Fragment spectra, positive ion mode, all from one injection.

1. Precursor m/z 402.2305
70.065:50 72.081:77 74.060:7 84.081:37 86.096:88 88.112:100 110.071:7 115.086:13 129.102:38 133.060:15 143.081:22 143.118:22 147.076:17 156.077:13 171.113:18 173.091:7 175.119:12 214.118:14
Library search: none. No confident formula. Small ions: 173.091 C7H13N2O3+, 143.081 C6H11N2O2+, 115.086 C5H11N2O+, 110.071 C5H8N3+, 88.112 C5H14N+, 86.096 C5H12N+, 84.081 C5H10N+, 74.060 C3H8NO+, 72.081 C4H10N+, 70.065 C4H8N+. Often a marker: 86.096 (leucine or isoleucine immonium), 84.081 (lysine or pipecolate immonium), 70.065 (proline immonium); isomers are possible. RT = 0.5 min

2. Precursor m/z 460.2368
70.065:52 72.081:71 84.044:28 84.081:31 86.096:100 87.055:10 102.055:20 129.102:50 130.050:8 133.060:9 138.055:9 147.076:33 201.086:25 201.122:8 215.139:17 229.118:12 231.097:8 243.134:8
Ion C19H34N5O8+, likely [M+H]+ of C19H33N5O8; structure open. (p = 0.82). RT = 0.5 min.
Fragment ions: 243.134 C11H19N2O4+; 231.097 C9H15N2O5+; 229.118 C10H17N2O4+; 215.139 C10H19N2O3+; 201.086 C8H13N2O4+; 147.076 C5H11N2O3+; 138.055 C7H8NO2+; 133.060 C4H9N2O3+; 130.050 C5H8NO3+; 129.102 C6H13N2O+; 102.055 C4H8NO2+; 87.055 C3H7N2O+; 86.096 C5H12N+; 84.081 C5H10N+; 84.044 C4H6NO+; 72.081 C4H10N+; 70.065 C4H8N+

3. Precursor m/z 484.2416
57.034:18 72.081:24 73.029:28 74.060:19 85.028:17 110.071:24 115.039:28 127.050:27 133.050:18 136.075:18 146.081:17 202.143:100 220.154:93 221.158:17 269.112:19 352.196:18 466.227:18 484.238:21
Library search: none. No confident formula. Small ions: 146.081 C6H12NO3+, 127.050 C5H7N2O2+, 115.039 C5H7O3+, 85.028 C4H5O2+, 74.060 C3H8NO+, 73.029 C3H5O2+, 72.081 C4H10N+, 57.034 C3H5O+. RT = 0.6 min

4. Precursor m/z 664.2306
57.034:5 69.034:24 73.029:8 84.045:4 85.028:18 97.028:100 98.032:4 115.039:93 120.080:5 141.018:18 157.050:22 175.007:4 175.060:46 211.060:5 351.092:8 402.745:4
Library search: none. No confident formula. Small ions: 120.080 C8H10N+, 115.039 C5H7O3+, 85.028 C4H5O2+, 73.029 C3H5O2+. RT = 0.5 min

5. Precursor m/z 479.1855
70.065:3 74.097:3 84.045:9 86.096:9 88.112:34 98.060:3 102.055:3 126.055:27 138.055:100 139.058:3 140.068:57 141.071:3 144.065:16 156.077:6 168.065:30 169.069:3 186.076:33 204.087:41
[M+H-H2O]+ of C19H32N2O13; probably (NAG)(NAM)-None, CC(=O)NC1C(OC2C(CO)OC(O)C(NC(C)=O)C2OC(C)C(=O)O)OC(CO)C(O)C1O or a near isomer. Likely class: Organooxygen compounds. (p = 0.77). RT = 0.5 min.
Candidates, with the chance of each: (NAG)(NAM)-None, CC(=O)NC1C(OC2C(CO)OC(O)C(NC(C)=O)C2OC(C)C(=O)O)OC(CO)C(O)C1O as [M+H-H2O]+: 0.46; (NAG)(anNAM)-None, CC(=O)NC1C(OC2C3COC(O3)C(NC(C)=O)C2OC(C)C(=O)O)OC(CO)C(O)C1O as [M+H]+: 0.07; beta-MurNAc-(1->4)-GlcpNAc, CC(=O)NC1C(O)OC(CO)C(OC2OC(CO)C(O)C(OC(C)C(=O)O)C2NC(C)=O)C1O as [M+H-H2O]+: 0.07; CC(=O)NC1C(OC(=O)C(C)OC2C(O)C(CO)OC(O)C2NC(C)=O)OC(CO)C(O)C1O as [M+H-H2O]+: 0.03; none of these: 0.37
Fragment ions: 204.087 C8H14NO5+; 186.076 C8H12NO4+; 168.065 C8H10NO3+; 144.065 C6H10NO3+; 138.055 C7H8NO2+; 126.055 C6H8NO2+; 88.112 C5H14N+; 86.096 C5H12N+; 84.045 C4H6NO+

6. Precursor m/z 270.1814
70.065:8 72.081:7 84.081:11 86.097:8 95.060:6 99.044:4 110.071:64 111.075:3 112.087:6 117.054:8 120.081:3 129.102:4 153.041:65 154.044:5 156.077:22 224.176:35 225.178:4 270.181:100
Best ion formula, uncertain: C13H24N3O3+. (p = 0.62). RT = 0.6 min.
Fragment ions: 270.181 C13H24N3O3+ (precursor); 224.176 C12H22N3O+ loss of CH2O2; 156.077 C6H10N3O2+ loss of C7H14O; 129.102 C6H13N2O+ loss of C7H11NO2; 120.081 C8H10N+ loss of C5H14N2O3; 117.054 C5H9O3+ loss of C8H15N3; 112.087 C5H10N3+ loss of C8H14O3; 110.071 C5H8N3+ loss of C8H16O3; 99.044 C5H7O2+ loss of C8H17N3O; 95.060 C5H7N2+ loss of C8H17NO3; 86.097 C5H12N+ loss of C8H12N2O3; 84.081 C5H10N+ loss of C8H14N2O3; 72.081 C4H10N+ loss of C9H14N2O3; 70.065 C4H8N+

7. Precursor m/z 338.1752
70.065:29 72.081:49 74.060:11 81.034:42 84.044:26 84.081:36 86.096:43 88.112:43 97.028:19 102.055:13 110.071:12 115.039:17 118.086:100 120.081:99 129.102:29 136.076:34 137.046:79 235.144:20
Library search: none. No confident formula. Small ions: 120.081 C8H10N+, 118.086 C5H12NO2+, 115.039 C5H7O3+, 102.055 C4H8NO2+, 88.112 C5H14N+, 86.096 C5H12N+, 84.081 C5H10N+, 84.044 C4H6NO+, 74.060 C3H8NO+, 72.081 C4H10N+, 70.065 C4H8N+. Often a marker: 120.081 (phenylalanine immonium), 86.096 (leucine or isoleucine immonium), 84.081 (lysine or pipecolate immonium); isomers are possible. RT = 0.6 min

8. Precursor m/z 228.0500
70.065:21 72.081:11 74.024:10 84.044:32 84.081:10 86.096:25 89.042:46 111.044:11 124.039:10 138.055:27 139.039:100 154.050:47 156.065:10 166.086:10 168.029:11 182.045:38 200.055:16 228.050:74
Ion C9H10NO6+, likely [M+H]+ of C9H9NO6; structure open. (p = 0.72). RT = 0.6 min.
Fragment ions: 228.050 C9H10NO6+ (precursor); 200.055 C8H10NO5+ loss of CO; 182.045 C8H8NO4+ loss of CH2O2; 168.029 C7H6NO4+ loss of C2H4O2; 156.065 C7H10NO3+ loss of C2O3; 154.050 C7H8NO3+ loss of C2H2O3; 139.039 C7H7O3+ loss of C2H3NO3; 138.055 C7H8NO2+ loss of C2H2O4; 124.039 C6H6NO2+ loss of C3H4O4; 111.044 C6H7O2+ loss of C3H3NO4; 84.044 C4H6NO+ loss of C5H4O5; 74.024 C2H4NO2+ loss of C7H6O4

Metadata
Sample origin: Mus musculus
Acquired on: Q Exactive
Strain: C57BL/6N
Method: C18 UHPLC, Q Exactive, positive mode
Material: feces
Title: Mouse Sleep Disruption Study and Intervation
Tags: Sleep Disruption
